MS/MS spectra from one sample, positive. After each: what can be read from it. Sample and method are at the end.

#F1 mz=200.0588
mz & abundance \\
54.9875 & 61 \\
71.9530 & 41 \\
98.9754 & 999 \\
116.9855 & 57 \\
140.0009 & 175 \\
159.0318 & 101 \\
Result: Reads as calcium adduct ion (CaC7H14NO3+). RT 0.2 min.

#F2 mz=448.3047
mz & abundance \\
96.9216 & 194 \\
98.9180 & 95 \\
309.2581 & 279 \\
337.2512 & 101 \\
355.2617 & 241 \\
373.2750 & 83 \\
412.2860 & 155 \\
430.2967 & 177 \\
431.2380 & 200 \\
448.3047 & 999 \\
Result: Tentative composition C26H42NO5+. Likely class: Steroids and steroid derivatives. RT 0.4 min.
Assigned peaks: 309.2581 C23H33+; 337.2512 C24H33O+; 355.2617 C24H35O2+; 373.2750 C24H37O3+; 412.2860 C26H38NO3+; 430.2967 C26H40NO4+; 448.3047 precursor

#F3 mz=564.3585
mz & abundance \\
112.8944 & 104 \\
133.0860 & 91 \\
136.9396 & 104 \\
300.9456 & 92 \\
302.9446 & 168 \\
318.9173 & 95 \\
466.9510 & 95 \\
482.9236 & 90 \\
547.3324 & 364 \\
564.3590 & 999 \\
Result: Losses from the precursor: NH3 to 547.3324. RT 0.4 min.

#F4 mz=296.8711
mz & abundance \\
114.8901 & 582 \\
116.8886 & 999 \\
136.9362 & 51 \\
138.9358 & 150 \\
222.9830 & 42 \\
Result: Likely inorganic or metal-containing ion. RT 0.4 min.

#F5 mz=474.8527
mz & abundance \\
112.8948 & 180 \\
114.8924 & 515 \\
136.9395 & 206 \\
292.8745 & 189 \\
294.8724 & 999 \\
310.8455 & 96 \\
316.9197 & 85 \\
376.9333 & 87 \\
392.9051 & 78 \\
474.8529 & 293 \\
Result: Likely inorganic or metal-containing ion. RT 0.4 min.

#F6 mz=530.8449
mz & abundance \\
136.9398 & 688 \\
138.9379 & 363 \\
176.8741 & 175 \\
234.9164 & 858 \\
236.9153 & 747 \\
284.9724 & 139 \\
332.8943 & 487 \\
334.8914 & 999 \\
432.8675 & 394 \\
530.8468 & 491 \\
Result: Likely inorganic or metal-containing ion. RT 0.5 min.

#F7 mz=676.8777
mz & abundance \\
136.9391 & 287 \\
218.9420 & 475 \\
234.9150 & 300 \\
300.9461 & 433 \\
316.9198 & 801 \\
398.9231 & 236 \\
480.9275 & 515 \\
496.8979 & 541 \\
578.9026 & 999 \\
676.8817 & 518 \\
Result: Likely inorganic or metal-containing ion. RT 0.5 min.

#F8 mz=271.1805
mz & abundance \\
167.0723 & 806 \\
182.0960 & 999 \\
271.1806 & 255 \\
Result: Likely Doxylamine, CN(C)CCOC(C)(c1ccccc1)c1ccccn1 (C17H22N2O, [M+H]+). Likely class: Benzene and substituted derivatives. RT 0.5 min.
Assigned peaks: 182.0960 C13H12N+ from *C(C)(c1ccccc1)c1ccccn1; 271.1806 precursor
Structure candidates for C17H22N2O [M+H]+, most likely first: 86% Doxylamine, CN(C)CCOC(C)(c1ccccc1)c1ccccn1; 14% none of these

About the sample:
Species: Homo sapiens
Preparation in this study: Serum lipid extraction.
Method: LC-QTOF positive mode
Clinical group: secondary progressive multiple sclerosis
Material: serum
Title: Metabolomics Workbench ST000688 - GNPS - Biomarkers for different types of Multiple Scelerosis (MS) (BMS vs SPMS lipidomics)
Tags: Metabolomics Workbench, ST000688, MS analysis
